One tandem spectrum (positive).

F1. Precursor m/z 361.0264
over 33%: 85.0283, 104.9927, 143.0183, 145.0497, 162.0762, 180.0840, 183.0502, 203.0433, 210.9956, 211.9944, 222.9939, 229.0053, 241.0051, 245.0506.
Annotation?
Candidate ion formulas, none certain: C11H13N4O6S2+ 0.09. Eluted at 13 s.

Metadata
Organism: Homo sapiens
MS platform: maXis
Method: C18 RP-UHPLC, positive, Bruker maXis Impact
Clinical group: pregnant
Treatment: before probiotic supplement
Material: rectal swab
Study: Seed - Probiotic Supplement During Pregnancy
